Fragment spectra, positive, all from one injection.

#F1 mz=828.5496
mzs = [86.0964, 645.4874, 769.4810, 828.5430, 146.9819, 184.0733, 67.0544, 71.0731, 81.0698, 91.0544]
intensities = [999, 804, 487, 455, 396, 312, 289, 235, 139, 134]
Likely formula C46H80NO8P ([M+Na]+, ion C46H80NNaO8P+). Likely class: Glycerophospholipids. Estimated probability 0.82. Retention time: 16.8 min. Energy setting: 40.

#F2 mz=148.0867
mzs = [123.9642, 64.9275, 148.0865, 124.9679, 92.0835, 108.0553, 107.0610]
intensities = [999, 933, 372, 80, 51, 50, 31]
Tentative composition C8H10N3+. This ion alone may not settle the call. Much of the strong signal is not assigned to this ion. Retention time: 16.9 min. Energy setting: 40.

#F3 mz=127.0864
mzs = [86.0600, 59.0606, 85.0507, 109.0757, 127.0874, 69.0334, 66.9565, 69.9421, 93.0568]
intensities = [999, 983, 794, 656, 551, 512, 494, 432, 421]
Tentative composition C6H11N2O+. Estimated probability 0.85. Retention time: 16.9 min. Energy setting: 40.

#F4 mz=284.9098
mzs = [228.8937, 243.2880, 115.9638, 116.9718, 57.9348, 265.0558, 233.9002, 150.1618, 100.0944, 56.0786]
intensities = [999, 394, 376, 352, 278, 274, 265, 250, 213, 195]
Reads as inorganic or metal-containing ion. A better scan would help confirm this. Estimated probability 0.78. Retention time: 17.0 min. Energy setting: 40.

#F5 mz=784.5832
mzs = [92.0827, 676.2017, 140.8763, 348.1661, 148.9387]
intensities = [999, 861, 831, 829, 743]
Tentative composition C44H83NO8P+. Much of the strong signal is not assigned to this ion. Retention time: 17.0 min. Energy setting: 40.

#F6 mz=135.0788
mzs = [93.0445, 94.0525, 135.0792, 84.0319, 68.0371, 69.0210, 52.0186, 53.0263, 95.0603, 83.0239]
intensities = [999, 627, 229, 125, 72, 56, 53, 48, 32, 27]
No confident match or formula. Retention time: 17.1 min. Energy setting: 40.

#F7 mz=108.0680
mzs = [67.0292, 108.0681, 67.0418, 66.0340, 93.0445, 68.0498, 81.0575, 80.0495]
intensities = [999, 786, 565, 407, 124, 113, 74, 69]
Unknown. Retention time: 17.2 min. Energy setting: 40.

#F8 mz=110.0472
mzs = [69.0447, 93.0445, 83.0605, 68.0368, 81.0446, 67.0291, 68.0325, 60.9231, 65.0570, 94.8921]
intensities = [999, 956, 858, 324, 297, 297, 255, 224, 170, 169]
Mass differences fit C2H2O to 68.0368. The spectrum may be mixed. Retention time: 17.2 min. Energy setting: 40.

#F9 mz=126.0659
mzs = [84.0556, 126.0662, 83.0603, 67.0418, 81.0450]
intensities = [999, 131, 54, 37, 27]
Likely formula C5H7N3O ([M+H]+, ion C5H8N3O+). Estimated probability 0.87. Retention time: 17.2 min. Energy setting: 40.

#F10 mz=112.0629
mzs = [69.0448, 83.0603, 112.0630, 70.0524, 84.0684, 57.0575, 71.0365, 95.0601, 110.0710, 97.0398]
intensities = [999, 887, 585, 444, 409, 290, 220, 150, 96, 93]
Mass differences fit CO to 84.0684, C2H2O to 70.0524. Retention time: 17.2 min. Energy setting: 40.

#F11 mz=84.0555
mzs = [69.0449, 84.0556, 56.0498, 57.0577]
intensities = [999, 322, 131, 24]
Likely formula C3H5N3 ([M+H]+, ion C3H6N3+). The spectrum may be mixed. Retention time: 17.2 min. Energy setting: 40.

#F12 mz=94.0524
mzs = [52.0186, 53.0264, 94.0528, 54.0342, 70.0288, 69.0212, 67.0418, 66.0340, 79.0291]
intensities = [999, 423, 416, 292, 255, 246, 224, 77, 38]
Mass differences fit HCN to 67.0418. Retention time: 17.2 min. Energy setting: 40.

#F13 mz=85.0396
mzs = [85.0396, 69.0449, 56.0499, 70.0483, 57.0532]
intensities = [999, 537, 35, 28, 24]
Tentative composition C3H5N2O+. Retention time: 17.3 min. Energy setting: 40.

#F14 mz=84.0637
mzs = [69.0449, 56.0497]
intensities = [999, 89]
Likely formula C4H6N2 ([M+H]+, ion C4H7N2+). The selected precursor is its M+1 isotope peak. Estimated probability 0.86. The spectrum may be mixed. Retention time: 17.3 min. Energy setting: 40.

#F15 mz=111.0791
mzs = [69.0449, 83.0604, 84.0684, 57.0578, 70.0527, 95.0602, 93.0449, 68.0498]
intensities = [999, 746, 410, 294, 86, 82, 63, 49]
Mass differences fit HCN to 84.0684. The spectrum may be mixed. Retention time: 17.3 min. Energy setting: 40.

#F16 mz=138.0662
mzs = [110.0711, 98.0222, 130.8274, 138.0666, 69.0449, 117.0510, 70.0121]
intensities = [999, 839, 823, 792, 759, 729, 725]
The ion is C6H8N3O+. A better scan would help confirm this. Much of the strong signal is not assigned to this ion. Retention time: 17.3 min. Energy setting: 40.

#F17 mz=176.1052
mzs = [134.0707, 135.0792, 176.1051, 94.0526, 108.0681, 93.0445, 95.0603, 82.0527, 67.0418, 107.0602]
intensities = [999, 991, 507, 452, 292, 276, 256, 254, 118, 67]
No confident match or formula. Retention time: 17.3 min. Energy setting: 40.

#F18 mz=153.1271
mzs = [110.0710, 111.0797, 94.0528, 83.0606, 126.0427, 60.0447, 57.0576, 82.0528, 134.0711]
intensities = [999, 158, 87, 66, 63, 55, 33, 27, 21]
The ion is C10H17O+. A better scan would help confirm this. Much of the strong signal is not assigned to this ion. The spectrum may be mixed. Retention time: 17.3 min. Energy setting: 40.

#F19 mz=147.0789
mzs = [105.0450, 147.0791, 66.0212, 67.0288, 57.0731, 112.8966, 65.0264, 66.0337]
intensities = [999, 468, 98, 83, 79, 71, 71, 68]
Not annotated. Retention time: 17.3 min. Energy setting: 40.

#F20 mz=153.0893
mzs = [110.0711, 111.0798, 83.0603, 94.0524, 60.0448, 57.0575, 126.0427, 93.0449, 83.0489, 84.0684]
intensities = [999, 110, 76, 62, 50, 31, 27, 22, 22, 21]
Mass differences fit C2H2O to 111.0798. Retention time: 17.3 min. Energy setting: 40.

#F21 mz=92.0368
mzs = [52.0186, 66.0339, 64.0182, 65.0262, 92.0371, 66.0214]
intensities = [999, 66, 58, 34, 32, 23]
Unassigned. Retention time: 17.3 min. Energy setting: 40.

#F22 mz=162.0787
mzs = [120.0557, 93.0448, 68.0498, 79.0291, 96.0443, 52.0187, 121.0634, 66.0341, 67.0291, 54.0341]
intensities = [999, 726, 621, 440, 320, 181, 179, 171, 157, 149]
Unassigned. The spectrum may be mixed. Retention time: 17.3 min. Energy setting: 40.

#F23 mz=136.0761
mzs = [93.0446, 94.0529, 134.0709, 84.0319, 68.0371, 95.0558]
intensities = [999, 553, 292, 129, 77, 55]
Not annotated. The spectrum may be mixed. Retention time: 17.3 min. Energy setting: 40.

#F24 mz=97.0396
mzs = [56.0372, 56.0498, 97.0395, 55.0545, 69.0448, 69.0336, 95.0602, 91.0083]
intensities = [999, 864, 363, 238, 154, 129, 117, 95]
Tentative composition C4H5N2O+. Retention time: 17.3 min. Energy setting: 40.

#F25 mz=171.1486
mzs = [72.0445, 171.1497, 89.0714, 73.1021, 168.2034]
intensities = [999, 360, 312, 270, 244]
Likely formula C9H18N2O ([M+H]+, ion C9H19N2O+). Likely class: Organic carbonic acids and derivatives. Estimated probability 0.87. Retention time: 17.4 min. Energy setting: 40.
Chance of each structure for C9H18N2O [M+H]+: 3-Cyclohexyl-1,1-dimethylurea, CN(C)C(=O)NC1CCCCC1: 0.16; other: 0.84

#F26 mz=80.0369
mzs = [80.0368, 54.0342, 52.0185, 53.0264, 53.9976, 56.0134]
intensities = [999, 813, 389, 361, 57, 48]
Mass differences fit HCN to 53.0264. Retention time: 17.4 min. Energy setting: 40.

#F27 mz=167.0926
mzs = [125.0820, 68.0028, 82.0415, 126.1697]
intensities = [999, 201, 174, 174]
Tentative composition C7H11N4O+. Estimated probability 0.59. Retention time: 17.4 min. Energy setting: 40.
Chance of each structure for C7H10N4O [M+H]+: CC(=O)Nc1ncc(C)c(N)n1 (in silico): 0.11; other: 0.89

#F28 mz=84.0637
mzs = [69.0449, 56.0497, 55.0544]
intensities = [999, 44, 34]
Likely formula C4H6N2 ([M+H]+, ion C4H7N2+). The selected precursor is its M+1 isotope peak. Estimated probability 0.71. Retention time: 17.5 min. Energy setting: 40.

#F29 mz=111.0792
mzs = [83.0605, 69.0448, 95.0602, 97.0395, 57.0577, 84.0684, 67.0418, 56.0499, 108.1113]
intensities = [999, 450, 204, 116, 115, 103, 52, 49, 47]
Unassigned. The spectrum may be mixed. Retention time: 17.5 min. Energy setting: 40.

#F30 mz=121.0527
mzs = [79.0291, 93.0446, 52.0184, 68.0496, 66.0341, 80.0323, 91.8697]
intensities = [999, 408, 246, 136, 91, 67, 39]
Unassigned. The spectrum may be mixed. Retention time: 17.5 min. Energy setting: 40.

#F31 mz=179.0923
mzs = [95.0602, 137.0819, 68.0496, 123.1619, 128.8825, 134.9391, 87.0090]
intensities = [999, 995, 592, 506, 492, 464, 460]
Likely formula C8H10N4O ([M+H]+, ion C8H11N4O+). A better scan would help confirm this. Estimated probability 0.85. Retention time: 17.5 min. Energy setting: 40.

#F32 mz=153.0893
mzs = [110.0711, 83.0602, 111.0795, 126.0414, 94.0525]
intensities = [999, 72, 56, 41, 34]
Unassigned. Retention time: 17.5 min. Energy setting: 40.

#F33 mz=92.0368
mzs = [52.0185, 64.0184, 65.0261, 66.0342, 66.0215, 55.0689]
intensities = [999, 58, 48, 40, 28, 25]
Not annotated. Retention time: 17.5 min. Energy setting: 40.

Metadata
Source: Canis lupus familiaris
MS platform: Thermo Q Exactive Orbitrap
This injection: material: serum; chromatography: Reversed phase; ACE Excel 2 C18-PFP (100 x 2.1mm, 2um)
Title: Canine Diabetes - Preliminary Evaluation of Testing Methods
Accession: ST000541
